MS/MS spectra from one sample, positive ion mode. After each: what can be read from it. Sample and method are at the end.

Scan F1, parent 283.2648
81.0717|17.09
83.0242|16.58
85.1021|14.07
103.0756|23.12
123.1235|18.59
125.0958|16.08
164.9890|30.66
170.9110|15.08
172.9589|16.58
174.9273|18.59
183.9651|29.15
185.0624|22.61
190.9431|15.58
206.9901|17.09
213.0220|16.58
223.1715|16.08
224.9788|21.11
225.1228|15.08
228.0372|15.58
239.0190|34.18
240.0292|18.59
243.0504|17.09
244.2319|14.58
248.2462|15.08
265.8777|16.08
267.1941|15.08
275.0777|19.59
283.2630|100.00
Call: No annotation. RT = 2.3 min

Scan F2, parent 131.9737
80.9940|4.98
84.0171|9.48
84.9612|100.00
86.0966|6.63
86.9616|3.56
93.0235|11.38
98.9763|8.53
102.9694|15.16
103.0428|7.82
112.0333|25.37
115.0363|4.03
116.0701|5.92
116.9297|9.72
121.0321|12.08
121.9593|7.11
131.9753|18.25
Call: Reads as inorganic or metal-containing ion. A better scan would help confirm this. Confidence 0.63. RT = 2.8 min

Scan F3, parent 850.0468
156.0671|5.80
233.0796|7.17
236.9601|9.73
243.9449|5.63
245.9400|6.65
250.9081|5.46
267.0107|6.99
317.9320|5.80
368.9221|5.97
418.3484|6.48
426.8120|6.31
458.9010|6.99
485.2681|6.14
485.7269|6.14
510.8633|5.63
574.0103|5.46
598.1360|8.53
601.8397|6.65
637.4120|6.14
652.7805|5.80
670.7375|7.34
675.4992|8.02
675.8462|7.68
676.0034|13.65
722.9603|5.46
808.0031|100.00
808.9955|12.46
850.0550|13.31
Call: Precursor loses C3H6 to 808.0031. RT = 3.1 min

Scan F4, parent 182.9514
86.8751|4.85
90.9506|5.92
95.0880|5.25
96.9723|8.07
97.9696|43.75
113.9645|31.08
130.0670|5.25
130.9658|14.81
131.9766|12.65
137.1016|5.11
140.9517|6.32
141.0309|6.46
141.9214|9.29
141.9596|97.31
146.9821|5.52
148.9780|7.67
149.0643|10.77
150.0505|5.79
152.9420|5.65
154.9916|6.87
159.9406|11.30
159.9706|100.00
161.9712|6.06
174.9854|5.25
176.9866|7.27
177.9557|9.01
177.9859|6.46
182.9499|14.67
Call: Reads as inorganic or metal-containing ion. Confidence 0.80. RT = 4.1 min

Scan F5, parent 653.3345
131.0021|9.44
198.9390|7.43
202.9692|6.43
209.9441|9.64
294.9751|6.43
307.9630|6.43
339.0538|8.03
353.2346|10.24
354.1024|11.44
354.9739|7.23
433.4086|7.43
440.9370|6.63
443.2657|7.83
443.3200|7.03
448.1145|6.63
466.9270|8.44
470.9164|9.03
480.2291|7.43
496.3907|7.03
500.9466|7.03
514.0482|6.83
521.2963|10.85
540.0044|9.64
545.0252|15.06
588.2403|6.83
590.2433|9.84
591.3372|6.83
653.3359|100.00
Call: Best ion formula, uncertain: C28H54NaO15+. This ion alone may not settle the call. RT = 4.4 min

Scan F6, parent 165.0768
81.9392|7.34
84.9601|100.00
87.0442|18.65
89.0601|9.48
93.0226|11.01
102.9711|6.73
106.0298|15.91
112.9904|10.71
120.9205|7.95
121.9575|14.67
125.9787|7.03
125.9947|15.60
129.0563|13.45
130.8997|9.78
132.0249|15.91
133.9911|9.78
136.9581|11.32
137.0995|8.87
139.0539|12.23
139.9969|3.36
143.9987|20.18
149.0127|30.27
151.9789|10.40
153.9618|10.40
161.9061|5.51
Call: Precursor loses 2 H2O to 129.0563. RT = 4.5 min

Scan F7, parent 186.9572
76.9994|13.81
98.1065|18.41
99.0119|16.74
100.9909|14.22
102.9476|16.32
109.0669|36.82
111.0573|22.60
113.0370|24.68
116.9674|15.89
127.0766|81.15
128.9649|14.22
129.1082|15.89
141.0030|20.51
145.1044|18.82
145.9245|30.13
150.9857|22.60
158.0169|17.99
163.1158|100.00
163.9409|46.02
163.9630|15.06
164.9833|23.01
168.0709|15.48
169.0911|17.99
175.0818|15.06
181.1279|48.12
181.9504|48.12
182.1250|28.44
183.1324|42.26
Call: Unknown. RT = 4.5 min

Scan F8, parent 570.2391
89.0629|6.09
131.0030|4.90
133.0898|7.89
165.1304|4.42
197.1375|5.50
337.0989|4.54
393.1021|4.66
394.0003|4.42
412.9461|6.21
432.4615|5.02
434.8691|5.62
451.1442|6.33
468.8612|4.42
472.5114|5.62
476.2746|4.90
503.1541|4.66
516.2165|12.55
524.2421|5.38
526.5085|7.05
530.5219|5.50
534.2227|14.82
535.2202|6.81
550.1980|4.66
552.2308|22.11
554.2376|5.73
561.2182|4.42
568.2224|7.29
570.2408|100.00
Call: Precursor loses H2O to 552.2308, 2 H2O to 534.2227. RT = 5.0 min

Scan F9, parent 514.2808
89.0605|17.73
121.1024|15.65 "C9H13+"
123.0832|11.34
126.0214|42.48
133.0867|11.34
151.1120|10.70 "C10H15O+"
157.1020|11.82 "C12H13+"
163.1116|18.84 "C11H15O+"
177.1256|13.26
208.0651|42.01 "C7H14NO4S+"
281.1951|11.34 "C17H29OS+"
288.1196|11.34
335.2359|44.74
341.2472|12.93 "C23H33O2+"
353.2462|33.22
371.2552|18.05
393.2173|10.70
460.2537|48.73 "C26H38NO4S+ (loss of 3 H2O)"
461.2557|13.58
462.2604|23.00
478.2635|100.00 "C26H40NO5S+ (loss of 2 H2O)"
479.2605|30.99
480.2703|27.63
496.2758|66.78 "C26H42NO6S+ (loss of H2O)"
497.2797|36.42 "C26H43NO6S+•"
498.2661|14.38 "C26H42O7S+•"
511.2489|18.05
511.7587|10.70
Call: Best ion formula, uncertain: C26H44NO7S+. Confidence 0.58. RT = 5.0 min.
Possible structures for C26H43NO7S [M+H]+ (probability): 7-oxo-taurodeoxycholate, CC(CCC(=O)NCCS(=O)(=O)O)C1CCC2C3C(=O)CC4CC(O)CCC4(C)C3CC(O)C12C 0.38 | something else 0.62

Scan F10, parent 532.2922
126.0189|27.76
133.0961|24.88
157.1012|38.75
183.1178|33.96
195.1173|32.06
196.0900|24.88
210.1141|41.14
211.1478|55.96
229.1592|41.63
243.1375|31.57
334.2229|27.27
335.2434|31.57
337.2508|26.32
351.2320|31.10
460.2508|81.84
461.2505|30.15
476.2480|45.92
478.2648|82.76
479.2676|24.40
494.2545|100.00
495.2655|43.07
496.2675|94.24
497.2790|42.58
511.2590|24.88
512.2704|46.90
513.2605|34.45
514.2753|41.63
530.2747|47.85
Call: The ion is C26H46NO8S+. A better scan would help confirm this. RT = 5.1 min

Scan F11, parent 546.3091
89.0597|21.78
117.0551|8.87 "C5H9O3+"
133.0852|9.88
133.9691|17.74
138.0226|27.83 "C3H8NO3S+"
156.0336|100.00 "C3H10NO4S+"
173.1344|15.12 "C13H17+"
238.0787|19.56 "C19H10+•"
241.1384|10.69
263.1484|13.51
295.0348|13.92
335.2421|18.14 "C21H35OS+"
337.2524|13.51 "C24H33O+"
340.1697|12.30 "C18H28O4S+•"
355.2627|10.28 "C24H35O2+"
404.4903|16.33
433.2882|10.28
466.5112|9.27
470.9458|9.68
473.8041|9.27
492.2711|38.72
510.2866|90.33
511.2851|24.39
512.2752|10.28
526.5029|35.69
526.9901|14.11
530.3440|9.27
531.2915|12.10 "C26H45NO8S+•"
Call: Best ion formula, uncertain: C27H48NO8S+. Likely class: Steroids and steroid derivatives. Confidence 0.87. RT = 5.1 min.
Possible structures for C27H47NO8S [M+H]+ (probability): CC(CCC(=O)NC(CO)CS(=O)(=O)O)C1CCC2C3C(O)CC4CC(O)CCC4(C)C3CC(O)C12C 0.19 | CC(CCC(=O)NCC(O)CS(=O)(=O)O)C1CCC2C3C(O)C(O)C4CC(O)CCC4(C)C3CCC12C (in silico) 0.03 | something else 0.78

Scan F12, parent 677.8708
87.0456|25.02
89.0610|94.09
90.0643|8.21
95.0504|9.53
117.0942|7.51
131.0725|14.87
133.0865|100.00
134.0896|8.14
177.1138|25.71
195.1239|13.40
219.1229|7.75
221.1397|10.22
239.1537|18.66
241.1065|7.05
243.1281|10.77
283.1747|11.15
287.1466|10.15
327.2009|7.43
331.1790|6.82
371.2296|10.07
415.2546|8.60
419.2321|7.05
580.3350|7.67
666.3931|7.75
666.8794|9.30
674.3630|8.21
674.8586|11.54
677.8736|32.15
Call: Unknown. RT = 5.1 min

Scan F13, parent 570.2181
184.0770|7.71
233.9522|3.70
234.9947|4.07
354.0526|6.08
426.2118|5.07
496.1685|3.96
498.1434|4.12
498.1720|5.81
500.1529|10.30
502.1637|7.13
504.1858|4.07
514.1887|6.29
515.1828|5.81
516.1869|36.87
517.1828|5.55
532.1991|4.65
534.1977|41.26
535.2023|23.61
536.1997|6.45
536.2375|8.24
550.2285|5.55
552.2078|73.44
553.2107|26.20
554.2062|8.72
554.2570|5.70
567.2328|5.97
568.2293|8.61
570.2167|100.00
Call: Precursor loses H2O to 552.2078, 2 H2O to 534.1977, 3 H2O to 516.1869. RT = 5.3 min

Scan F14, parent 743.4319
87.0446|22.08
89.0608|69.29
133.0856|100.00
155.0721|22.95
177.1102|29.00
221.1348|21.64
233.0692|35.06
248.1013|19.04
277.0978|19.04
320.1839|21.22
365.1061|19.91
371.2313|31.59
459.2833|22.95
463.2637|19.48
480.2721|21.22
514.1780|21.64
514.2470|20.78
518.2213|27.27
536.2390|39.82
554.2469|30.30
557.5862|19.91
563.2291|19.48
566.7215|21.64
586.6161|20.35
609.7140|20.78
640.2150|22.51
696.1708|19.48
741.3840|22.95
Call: No confident match or formula. RT = 5.3 min

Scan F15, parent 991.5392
126.0230|49.29 "C2H8NO3S+"
145.1014|3.70
160.1207|3.01
187.1508|3.09
197.1352|5.30
208.0650|3.44
237.1644|3.15
239.1811|3.12
335.2375|19.19
336.2444|3.38
353.2427|11.98
354.2481|5.27
371.2596|5.96 "C24H35O3+"
460.2546|16.76
461.2589|7.19
462.2598|3.61
478.2610|17.96
479.2591|4.30
480.2680|3.72
496.2725|100.00
497.2756|27.22
498.2802|10.86
499.2637|3.35
991.5370|10.03 "C52H83N2O12S2+ precursor"
Call: C52H83N2O12S2+; most likely C26H41NO6S as [2M+H]+. No structure assigned. This ion alone may not settle the call. Confidence 0.80. RT = 5.4 min

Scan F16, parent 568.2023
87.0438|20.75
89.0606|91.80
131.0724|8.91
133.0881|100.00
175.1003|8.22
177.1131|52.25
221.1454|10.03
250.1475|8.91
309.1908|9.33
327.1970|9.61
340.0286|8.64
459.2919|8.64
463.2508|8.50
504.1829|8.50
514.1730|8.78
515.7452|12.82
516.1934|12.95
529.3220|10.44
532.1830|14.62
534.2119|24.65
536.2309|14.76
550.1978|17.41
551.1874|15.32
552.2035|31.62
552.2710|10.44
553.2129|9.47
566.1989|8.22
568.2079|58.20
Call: Precursor loses 2 H2O to 532.1830. RT = 5.4 min

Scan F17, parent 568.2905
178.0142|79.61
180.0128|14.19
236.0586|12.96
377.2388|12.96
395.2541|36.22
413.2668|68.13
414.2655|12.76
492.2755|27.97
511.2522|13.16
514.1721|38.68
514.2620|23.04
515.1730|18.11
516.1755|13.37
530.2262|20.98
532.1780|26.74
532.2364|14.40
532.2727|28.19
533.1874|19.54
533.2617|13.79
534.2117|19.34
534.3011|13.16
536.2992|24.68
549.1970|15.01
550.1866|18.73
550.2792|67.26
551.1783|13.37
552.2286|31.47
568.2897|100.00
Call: Precursor loses 2 H2O to 532.2727, 3 H2O to 514.2620. RT = 5.6 min

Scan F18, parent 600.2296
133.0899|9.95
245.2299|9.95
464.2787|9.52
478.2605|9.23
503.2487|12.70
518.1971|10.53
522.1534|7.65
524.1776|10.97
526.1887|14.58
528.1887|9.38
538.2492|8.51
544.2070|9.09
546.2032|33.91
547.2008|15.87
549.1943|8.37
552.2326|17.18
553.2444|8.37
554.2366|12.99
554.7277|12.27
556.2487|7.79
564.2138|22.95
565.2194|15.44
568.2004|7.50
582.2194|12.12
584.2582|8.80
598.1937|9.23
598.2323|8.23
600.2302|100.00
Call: Precursor loses H2O to 582.2194, 2 H2O to 564.2138, 3 H2O to 546.2032. RT = 5.6 min

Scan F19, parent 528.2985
126.0237|24.05
147.1163|18.74
156.0305|32.91 "C6H6NO4+"
159.1204|53.17 "C9H19S+"
161.1304|16.97
201.1623|19.24
211.1463|17.21
227.1496|21.01
249.1665|20.51 "C19H21+"
319.2401|34.18
335.2403|27.86
337.2568|23.03 "C21H37OS+"
460.2509|41.02
464.2858|62.79 "C26H42NO4S+ (loss of CH2O2 + H2O)"
465.2850|27.59 "C26H41O7+ (loss of CH5NS)"
476.2460|32.40 "C26H38NO5S+ (loss of CH8O2)"
478.2621|33.42 "C26H40NO5S+ (loss of CH6O2)"
482.2496|23.03
482.7509|19.49
492.2787|100.00 "C27H42NO5S+ (loss of 2 H2O)"
493.2912|21.26
494.2534|35.18
496.2757|22.02 "C26H42NO6S+ (loss of CH4O)"
500.2210|23.79
502.2250|22.53
510.2930|35.18 "C27H44NO6S+ (loss of H2O)"
514.2782|18.98
518.2147|17.97
Call: Best ion formula, uncertain: C27H46NO7S+. Confidence 0.64. RT = 5.6 min

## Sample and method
Species: Mus musculus
Acquired on: maXis 4G
Setting: germ-free
Extract: methanol
Material: portal vein blood plasma
Dose: 10x dilution
Dataset: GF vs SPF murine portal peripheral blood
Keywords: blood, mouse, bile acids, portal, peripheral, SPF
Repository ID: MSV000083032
